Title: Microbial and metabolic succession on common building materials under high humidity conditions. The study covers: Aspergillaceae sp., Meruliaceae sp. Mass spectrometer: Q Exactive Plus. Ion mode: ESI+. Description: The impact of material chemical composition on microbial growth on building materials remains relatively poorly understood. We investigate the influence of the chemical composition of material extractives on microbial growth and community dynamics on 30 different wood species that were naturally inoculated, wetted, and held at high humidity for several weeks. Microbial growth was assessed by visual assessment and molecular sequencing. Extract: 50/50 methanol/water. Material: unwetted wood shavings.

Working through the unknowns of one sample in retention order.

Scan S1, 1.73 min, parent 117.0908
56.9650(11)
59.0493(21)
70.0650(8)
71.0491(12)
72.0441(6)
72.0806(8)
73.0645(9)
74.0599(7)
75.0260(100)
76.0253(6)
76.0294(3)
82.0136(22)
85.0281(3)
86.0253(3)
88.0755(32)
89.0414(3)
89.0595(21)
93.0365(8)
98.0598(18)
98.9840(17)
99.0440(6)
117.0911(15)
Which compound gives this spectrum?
Ion formula probably C6H13O2+. A better scan would help confirm this. Some main peaks are unassigned, so the spectrum may be mixed.

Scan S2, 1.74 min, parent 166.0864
59.0494(17) = C3H7O+ (C6H5NO lost)
69.0334(2)
73.0647(52) = C4H9O+ (C5H3NO lost)
84.9596(92)
87.0440(2)
93.0697(4) = C7H9+ from *Cc1ccccc1
103.0542(2)
105.0335(5) = C7H5O+ (C2H7NO lost)
106.9041(4)
107.0493(2)
107.0853(5) = C8H11+ (CHNO2 lost)
111.0208(5)
120.0807(100) = C8H10N+ phenylalanine immonium
121.0649(2)
121.0840(7)
121.1010(2)
124.9564(5)
125.9642(2)
142.9671(8)
149.0233(8)
149.0450(8)
166.0859(12) = C9H12NO2+ precursor
Annotation?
Likely Phenylalanine, NC(Cc1ccccc1)C(=O)O (C9H11NO2, [M+H]+). Estimated probability 0.85.
Possible structures for C9H11NO2 [M+H]+ (probability): Phenylalanine, NC(Cc1ccccc1)C(=O)O (85%); something else (15%)

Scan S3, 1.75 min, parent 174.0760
67.0541(7) = C5H7+ (C2H5NO4 lost)
69.0333(14) = C4H5O+ (C3H7NO3 lost)
82.0647(6) = C5H8N+ (C2H4O4 lost)
83.0491(6) = C5H7O+ (C2H5NO3 lost)
84.0444(27) = C4H6NO+ (C3H6O3 lost)
85.0283(11) = C4H5O2+ (C3H7NO2 lost)
87.0440(5) = C4H7O2+ (C3H5NO2 lost)
95.0855(12)
97.0281(12) = C5H5O2+ (C2H7NO2 lost)
97.9688(11)
109.1009(7)
110.0088(18)
111.0440(11) = C6H7O2+ (CH5NO2 lost)
113.9635(55)
128.0704(36) = C6H10NO2+ (CH2O2 lost)
128.9503(5)
132.0033(22)
132.9584(7)
139.0025(6)
155.0699(6)
156.0652(100) = C7H10NO3+ (H2O lost)
174.0754(28) = C7H12NO4+ precursor
Annotation?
Ion C7H12NO4+, likely [M+H]+ of C7H11NO4; structure open. Estimated probability 0.85.

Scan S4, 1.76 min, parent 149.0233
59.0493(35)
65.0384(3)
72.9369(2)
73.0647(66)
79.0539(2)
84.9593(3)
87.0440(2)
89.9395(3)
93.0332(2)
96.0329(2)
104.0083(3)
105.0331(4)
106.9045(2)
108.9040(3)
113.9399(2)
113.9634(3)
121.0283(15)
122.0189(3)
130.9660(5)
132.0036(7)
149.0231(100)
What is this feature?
The ion is C8H5O3+. A better scan would help confirm this.

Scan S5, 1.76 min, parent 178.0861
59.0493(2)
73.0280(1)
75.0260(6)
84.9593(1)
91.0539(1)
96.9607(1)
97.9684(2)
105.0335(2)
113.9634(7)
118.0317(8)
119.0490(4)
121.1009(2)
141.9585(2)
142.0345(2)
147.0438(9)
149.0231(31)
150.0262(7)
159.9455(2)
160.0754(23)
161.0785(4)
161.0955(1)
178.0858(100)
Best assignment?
Ion C10H12NO2+, likely [M+H]+ of C10H11NO2; structure open.

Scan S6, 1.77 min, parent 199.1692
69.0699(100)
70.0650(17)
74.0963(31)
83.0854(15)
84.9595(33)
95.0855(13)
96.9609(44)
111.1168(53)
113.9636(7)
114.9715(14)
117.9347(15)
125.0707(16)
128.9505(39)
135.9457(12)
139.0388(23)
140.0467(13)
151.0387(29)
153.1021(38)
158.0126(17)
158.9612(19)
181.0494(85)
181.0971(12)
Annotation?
Low-mass fragments fit 111.1168 C8H15+, 95.0855 C7H11+, 83.0854 C6H11+, 69.0699 C5H9+.

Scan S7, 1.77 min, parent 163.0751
55.0543(14) = C4H7+ (C6H4O2 lost)
57.0701(29)
69.0335(6) = C4H5O+ (C6H6O lost)
73.0281(13) = C3H5O2+ (C7H6 lost)
81.0333(8) = C5H5O+ (C5H6O lost)
82.0135(25)
84.9596(56)
85.0282(24) = C4H5O2+ (C6H6 lost)
89.0597(43)
99.0438(8) = C5H7O2+ (C5H4 lost)
100.0754(56)
105.0334(84) = C7H5O+ (C3H6O lost)
116.9632(6)
117.0698(20) = C9H9+ (CH2O2 lost)
121.0647(39) = C8H9O+ (C2H2O lost)
127.0386(16)
131.0489(17) = C9H7O+ (CH4O lost)
132.0033(14)
144.0650(7)
145.0345(19)
145.0646(77) = C10H9O+ (H2O lost)
163.0751(100) = C10H11O2+ precursor
Best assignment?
Ion C10H11O2+, likely [M+H]+ of C10H10O2; structure open. Estimated probability 0.90.
Possible structures for C10H10O2 [M+H]+ (probability): Benzoylacetone, CC(=O)CC(=O)c1ccccc1 (30%); p-hydroxyphenylbut-3-ene-2-one, CC(=O)C=Cc1ccc(O)cc1 (4%); 1,4-bis(ethenyl)-3,8-dioxatricyclo[5.1.0.02,4]oct-5-ene, C=CC12C=CC3OC3(C=C)C1O2 (3%); something else (63%)

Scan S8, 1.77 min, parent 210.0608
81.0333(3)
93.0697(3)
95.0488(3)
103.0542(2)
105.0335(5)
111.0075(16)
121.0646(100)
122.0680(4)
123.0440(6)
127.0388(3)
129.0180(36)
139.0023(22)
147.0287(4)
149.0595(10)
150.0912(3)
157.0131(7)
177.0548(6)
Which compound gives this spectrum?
Ion formula probably C6H12NO7+. Some main peaks are unassigned, so the spectrum may be mixed.

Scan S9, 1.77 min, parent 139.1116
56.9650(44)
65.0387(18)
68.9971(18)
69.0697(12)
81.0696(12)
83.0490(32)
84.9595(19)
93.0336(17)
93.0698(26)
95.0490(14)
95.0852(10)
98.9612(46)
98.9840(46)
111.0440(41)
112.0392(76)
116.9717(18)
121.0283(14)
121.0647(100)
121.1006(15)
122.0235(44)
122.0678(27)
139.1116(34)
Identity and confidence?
The ion is C9H15O+. Some main peaks are unassigned, so the spectrum may be mixed.

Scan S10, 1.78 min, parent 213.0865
70.0649(3)
84.9596(6)
89.0595(12) = C4H9O2+ (C5H4N2O2 lost)
96.9609(7)
113.9635(7)
114.9708(3)
125.0708(39) = C6H9N2O+ (C3H4O3 lost)
126.9712(3)
128.9506(9)
133.0860(6)
153.0180(6) = C7H5O4+ (C2H8N2 lost)
153.0542(3)
153.0658(3)
154.9664(3)
195.0763(100) = C9H11N2O3+ (H2O lost)
195.1225(7)
196.0798(6)
213.0874(6) = C9H13N2O4+ precursor
Which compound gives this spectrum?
Ion C9H13N2O4+, likely [M+H]+ of C9H12N2O4; structure open. Estimated probability 0.83.

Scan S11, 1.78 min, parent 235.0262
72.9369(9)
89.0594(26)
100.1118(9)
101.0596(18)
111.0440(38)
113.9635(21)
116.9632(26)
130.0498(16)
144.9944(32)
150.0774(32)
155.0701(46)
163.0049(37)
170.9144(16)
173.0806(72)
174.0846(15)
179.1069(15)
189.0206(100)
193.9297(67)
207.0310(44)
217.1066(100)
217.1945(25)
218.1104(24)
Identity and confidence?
Reads as iron adduct ion (FeC7H15O5+). A better scan would help confirm this. Estimated probability 0.76.

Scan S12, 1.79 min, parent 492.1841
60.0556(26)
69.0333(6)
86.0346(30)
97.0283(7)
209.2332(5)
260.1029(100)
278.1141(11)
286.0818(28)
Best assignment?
Low-mass fragments fit 97.0283 C5H5O2+, 69.0333 C4H5O+.

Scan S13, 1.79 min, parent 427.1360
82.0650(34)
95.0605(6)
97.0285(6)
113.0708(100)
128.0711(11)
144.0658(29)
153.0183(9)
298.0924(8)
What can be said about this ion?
Low-mass fragments fit 144.0658 C6H10NO3+, 113.0708 C5H9N2O+, 97.0285 C5H5O2+, 95.0605 C5H7N2+, 82.0650 C5H8N+. Tentative formulas, best first: C18H23N2O10+ (score 0.15, explains 91%); C19H19N6O6+ (score 0.09, explains 91%).

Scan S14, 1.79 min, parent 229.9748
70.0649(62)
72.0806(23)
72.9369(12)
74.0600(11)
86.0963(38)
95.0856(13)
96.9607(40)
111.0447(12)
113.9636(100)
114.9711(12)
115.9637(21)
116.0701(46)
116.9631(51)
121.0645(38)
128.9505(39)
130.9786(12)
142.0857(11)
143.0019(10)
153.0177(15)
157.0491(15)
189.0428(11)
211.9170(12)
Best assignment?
Likely inorganic or metal-containing ion. A better scan would help confirm this. Estimated probability 0.77.

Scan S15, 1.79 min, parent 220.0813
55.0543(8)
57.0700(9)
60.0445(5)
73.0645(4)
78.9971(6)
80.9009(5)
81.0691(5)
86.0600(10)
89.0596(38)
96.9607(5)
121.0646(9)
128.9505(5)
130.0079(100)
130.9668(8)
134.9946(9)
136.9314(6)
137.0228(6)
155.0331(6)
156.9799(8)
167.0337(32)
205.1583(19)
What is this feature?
The ion is C8H14NO6+. A better scan would help confirm this. Some main peaks are unassigned, so the spectrum may be mixed.

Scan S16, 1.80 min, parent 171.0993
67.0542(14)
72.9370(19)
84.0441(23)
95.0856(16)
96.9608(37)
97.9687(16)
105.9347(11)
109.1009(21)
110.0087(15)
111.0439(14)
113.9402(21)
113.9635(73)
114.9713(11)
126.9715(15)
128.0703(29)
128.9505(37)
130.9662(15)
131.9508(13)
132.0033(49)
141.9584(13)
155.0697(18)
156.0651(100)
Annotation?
Ion formula probably C7H16NaO3+. This ion alone may not settle the call. Some main peaks are unassigned, so the spectrum may be mixed.

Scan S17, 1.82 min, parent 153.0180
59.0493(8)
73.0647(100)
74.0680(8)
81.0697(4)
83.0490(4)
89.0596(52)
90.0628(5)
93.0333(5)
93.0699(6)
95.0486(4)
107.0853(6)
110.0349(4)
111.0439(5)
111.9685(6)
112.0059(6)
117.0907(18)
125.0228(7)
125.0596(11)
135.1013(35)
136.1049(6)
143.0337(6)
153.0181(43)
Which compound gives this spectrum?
Ion formula probably C7H5O4+. Some main peaks are unassigned, so the spectrum may be mixed.

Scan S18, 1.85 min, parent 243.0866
57.0699(11) = C4H9+ (C7H6O6 lost)
71.0853(12) = C5H11+ (C6H4O6 lost)
79.8996(7)
96.9607(11)
112.0395(6)
113.9638(8)
115.9642(11)
123.0433(7) = C7H7O2+ (C4H8O4 lost)
130.0076(25)
130.9663(24)
132.9592(6)
137.0593(7) = C8H9O2+ (C3H6O4 lost)
141.9931(6)
153.0183(29) = C7H5O4+ (C4H10O2 lost)
155.0701(13) = C8H11O3+ (C3H4O3 lost)
155.9742(10)
168.0025(6)
174.9911(10)
179.0701(100) = C10H11O3+ (CH2O2 + H2O lost)
180.0744(6)
197.0160(7)
201.9558(11)
Identity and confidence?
Ion formula probably C11H15O6+. Estimated probability 0.77.

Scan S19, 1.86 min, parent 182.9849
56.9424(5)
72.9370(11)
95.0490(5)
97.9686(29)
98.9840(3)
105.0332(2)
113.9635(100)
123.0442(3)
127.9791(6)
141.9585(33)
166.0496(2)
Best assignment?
Likely inorganic or metal-containing ion. Estimated probability 0.80.

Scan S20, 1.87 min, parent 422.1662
97.0285(2)
116.1071(3)
121.0638(3)
141.9484(2)
153.0181(31) = C7H5O4+
165.0545(3)
179.0701(100) = C10H11O3+
183.0659(3)
186.9675(2)
197.0812(26) = C10H13O4+
225.0755(13) = C11H13O5+ (C6H15NO6 lost)
336.0383(4)
Identity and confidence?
Ion C17H28NO11+, likely [M+NH4]+ of C17H24O11; structure open. Estimated probability 0.72.

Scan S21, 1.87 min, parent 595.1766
82.0649(15) = C5H8N+
100.0755(7) = C5H10NO+
128.0703(59) = C6H10NO2+
146.0808(42) = C6H12NO3+
153.0179(15) = C7H5O4+
298.0913(100) = C13H16NO7+
299.0930(4)
Best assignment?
Ion C26H31N2O14+, likely [2M+H]+ of C13H15NO7; structure open. This ion alone may not settle the call. Estimated probability 0.74.

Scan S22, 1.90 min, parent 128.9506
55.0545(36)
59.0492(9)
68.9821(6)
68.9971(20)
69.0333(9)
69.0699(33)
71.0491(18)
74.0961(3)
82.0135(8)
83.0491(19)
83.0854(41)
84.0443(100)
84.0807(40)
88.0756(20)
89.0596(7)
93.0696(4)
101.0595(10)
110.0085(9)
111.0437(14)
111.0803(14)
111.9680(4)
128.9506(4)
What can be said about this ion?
Unknown.
